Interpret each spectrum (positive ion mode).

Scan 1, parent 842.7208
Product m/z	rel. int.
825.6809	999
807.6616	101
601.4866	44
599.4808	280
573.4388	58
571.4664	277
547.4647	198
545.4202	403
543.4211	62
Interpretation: Ion formula C53H96NO6+; adduct and structure open. Elutes at 26.2 min.

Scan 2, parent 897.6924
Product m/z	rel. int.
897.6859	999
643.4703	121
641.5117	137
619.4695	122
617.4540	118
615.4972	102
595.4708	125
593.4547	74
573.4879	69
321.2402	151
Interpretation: No confident formula. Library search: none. Elutes at 26.2 min.

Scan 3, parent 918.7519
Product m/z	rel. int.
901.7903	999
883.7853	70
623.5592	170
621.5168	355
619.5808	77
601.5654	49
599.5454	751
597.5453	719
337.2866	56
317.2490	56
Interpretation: Ion formula probably C59H100NO6+. Elutes at 26.3 min.

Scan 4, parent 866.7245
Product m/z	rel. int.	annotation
609.4492	137	C39H61O5+
599.5034	124	C39H67O4+
571.4716	141	C37H63O4+
547.4729	145	C35H63O4+
545.4564	129	C35H61O4+
521.4562	208	C33H61O4+
318.2119	233
317.2085	999
121.1011	155	C9H13+
95.0853	184	C7H11+
Interpretation: Ion formula C55H96NO6+; adduct and structure open. Likely class: Glycerolipids. Elutes at 26.3 min.

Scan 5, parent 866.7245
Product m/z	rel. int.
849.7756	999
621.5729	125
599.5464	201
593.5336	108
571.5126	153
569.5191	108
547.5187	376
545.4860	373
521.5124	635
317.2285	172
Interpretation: Ion formula probably C55H96NO6+. This scan alone may not settle the call. Elutes at 26.3 min.

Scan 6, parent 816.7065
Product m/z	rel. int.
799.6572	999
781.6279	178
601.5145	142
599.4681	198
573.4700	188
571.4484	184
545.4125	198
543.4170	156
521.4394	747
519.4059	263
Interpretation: Ion formula probably C51H94NO6+. Much of the strong signal is not assigned to this ion. Elutes at 26.3 min.

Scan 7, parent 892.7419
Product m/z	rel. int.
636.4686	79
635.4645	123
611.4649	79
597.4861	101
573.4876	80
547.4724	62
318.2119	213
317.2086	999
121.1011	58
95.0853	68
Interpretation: Ion formula C57H98NO6+; adduct and structure open. Elutes at 26.3 min.

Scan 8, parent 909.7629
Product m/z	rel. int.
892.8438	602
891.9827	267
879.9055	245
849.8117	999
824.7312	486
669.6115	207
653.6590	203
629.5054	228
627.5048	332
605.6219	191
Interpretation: Ion formula probably C57H101N2O6+. This ion alone may not settle the call. Elutes at 26.4 min.

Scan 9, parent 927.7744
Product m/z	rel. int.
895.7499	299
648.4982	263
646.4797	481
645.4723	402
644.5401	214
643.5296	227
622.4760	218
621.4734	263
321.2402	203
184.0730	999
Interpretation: Mass differences fit CH4O to 895.7499. No confident formula. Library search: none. Elutes at 26.4 min.

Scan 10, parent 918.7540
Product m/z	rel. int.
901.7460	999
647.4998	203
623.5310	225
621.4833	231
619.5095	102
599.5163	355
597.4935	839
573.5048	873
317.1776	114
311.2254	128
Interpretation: Ion formula probably C59H100NO6+. Elutes at 26.4 min.

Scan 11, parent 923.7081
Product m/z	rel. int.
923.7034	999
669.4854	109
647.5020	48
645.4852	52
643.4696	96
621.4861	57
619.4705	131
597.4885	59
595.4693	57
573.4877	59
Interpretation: No confident formula. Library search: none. Elutes at 26.5 min.

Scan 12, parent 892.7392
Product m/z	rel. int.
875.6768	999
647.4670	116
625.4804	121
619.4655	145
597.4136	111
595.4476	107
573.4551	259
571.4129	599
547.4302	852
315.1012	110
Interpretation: Ion formula C57H98NO6+; adduct and structure open. This scan alone may not settle the call. Much of the strong signal is not assigned to this ion. Elutes at 26.5 min.

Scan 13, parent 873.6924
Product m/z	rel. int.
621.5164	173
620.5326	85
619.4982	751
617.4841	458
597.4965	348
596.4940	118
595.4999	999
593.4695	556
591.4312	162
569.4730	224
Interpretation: Ion formula probably C55H94NaO6+. This scan alone may not settle the call. Elutes at 26.5 min.

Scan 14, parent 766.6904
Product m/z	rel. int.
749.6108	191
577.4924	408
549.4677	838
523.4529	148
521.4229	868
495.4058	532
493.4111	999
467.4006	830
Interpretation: Ion formula probably C47H92NO6+. Much of the strong signal is not assigned to this ion. Elutes at 26.6 min.

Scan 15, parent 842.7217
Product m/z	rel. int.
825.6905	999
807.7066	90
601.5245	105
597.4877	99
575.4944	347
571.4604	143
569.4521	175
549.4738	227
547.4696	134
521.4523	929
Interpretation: Ion formula C53H96NO6+; adduct and structure open. Elutes at 26.6 min.

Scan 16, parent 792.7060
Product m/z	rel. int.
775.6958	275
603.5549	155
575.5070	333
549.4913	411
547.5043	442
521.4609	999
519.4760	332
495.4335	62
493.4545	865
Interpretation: Ion formula C49H94NO6+; adduct and structure open. Elutes at 26.6 min.

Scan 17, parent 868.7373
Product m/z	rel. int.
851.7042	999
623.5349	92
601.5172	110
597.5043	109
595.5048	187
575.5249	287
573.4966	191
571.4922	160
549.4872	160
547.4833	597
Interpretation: Ion formula C55H98NO6+; adduct and structure open. Elutes at 26.6 min.

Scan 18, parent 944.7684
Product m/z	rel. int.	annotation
927.7404	660	C61H99O6+ (loss of NH3)
649.5372	73
647.5317	92
645.5214	78	C44H69O3+
625.5191	493	C41H69O4+
623.5209	999
599.5096	317
597.5067	88	C36H69O6+
339.3065	117
337.2377	85	C20H33O4+
Interpretation: Ion formula probably C61H102NO6+. Likely class: Glycerolipids. Elutes at 26.6 min.

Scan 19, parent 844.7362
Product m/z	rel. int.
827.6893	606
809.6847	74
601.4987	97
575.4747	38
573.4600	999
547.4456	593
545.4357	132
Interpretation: Ion formula probably C53H98NO6+. Much of the strong signal is not assigned to this ion. Elutes at 26.7 min.

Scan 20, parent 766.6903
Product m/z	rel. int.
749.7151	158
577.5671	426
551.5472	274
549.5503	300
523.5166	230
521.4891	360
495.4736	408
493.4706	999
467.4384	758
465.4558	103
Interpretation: Ion formula C47H92NO6+; adduct and structure open. This scan alone may not settle the call. Elutes at 26.7 min.

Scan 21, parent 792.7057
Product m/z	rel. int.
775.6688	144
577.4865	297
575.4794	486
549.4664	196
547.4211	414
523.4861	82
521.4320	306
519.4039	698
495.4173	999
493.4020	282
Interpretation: Ion formula probably C49H94NO6+. Much of the strong signal is not assigned to this ion. Elutes at 26.7 min.

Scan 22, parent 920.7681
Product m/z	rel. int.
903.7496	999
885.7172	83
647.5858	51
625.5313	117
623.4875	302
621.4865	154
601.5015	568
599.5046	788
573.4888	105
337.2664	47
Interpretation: Ion formula C59H102NO6+; adduct and structure open. Elutes at 26.8 min.

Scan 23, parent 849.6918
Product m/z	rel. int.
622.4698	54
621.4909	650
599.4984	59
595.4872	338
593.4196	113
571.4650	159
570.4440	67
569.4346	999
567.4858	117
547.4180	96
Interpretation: Ion formula C53H94NaO6+; adduct and structure open. This scan alone may not settle the call. Elutes at 26.8 min.

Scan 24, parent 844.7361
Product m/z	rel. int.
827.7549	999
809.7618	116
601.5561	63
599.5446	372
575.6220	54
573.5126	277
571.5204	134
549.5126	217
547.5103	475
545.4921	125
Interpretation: Ion formula C53H98NO6+; adduct and structure open. This scan alone may not settle the call. Elutes at 26.8 min.

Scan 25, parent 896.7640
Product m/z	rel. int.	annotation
880.7465	128
600.5072	623
599.5039	999	C39H67O4+
337.2737	84	C21H37O3+
263.2369	216	C18H31O+
135.1168	85	C10H15+
123.1168	134	C9H15+
121.1011	115	C9H13+
109.1010	159	C8H13+
95.0853	233	C7H11+
Interpretation: Ion formula probably C57H102NO6+. Elutes at 26.8 min.

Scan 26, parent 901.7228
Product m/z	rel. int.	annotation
901.7253	999	precursor
623.5015	22
622.4889	109
621.4852	354
619.4703	21
600.5074	72
599.5040	247	C39H67O4+
303.2296	22	C18H32NaO2+
263.2368	28	C18H31O+
95.0852	19	C7H11+
Interpretation: Ion formula probably C57H98NaO6+. Elutes at 26.8 min.

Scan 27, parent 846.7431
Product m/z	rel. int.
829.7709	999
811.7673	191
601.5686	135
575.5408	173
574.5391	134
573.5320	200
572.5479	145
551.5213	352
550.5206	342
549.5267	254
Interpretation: Ion formula probably C53H98NO6+. What was isolated is the M+2 isotope of that ion. Elutes at 26.9 min.

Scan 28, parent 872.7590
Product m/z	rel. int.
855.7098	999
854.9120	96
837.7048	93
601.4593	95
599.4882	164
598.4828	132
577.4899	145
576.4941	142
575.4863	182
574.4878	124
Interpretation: Ion formula C55H100NO6+; adduct and structure open. What was isolated is the M+2 isotope of that ion. Elutes at 26.9 min.

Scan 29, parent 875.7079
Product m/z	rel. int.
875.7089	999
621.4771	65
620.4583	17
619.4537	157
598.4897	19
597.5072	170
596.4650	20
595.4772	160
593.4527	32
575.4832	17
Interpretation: Ion formula probably C55H96NaO6+. This scan alone may not settle the call. Elutes at 26.9 min.

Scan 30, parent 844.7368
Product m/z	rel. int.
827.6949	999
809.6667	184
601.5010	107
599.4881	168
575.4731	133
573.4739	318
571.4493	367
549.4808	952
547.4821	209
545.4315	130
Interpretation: Ion formula C53H98NO6+; adduct and structure open. This scan alone may not settle the call. Elutes at 26.9 min.

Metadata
Instrument: LTQ Velos ETD
This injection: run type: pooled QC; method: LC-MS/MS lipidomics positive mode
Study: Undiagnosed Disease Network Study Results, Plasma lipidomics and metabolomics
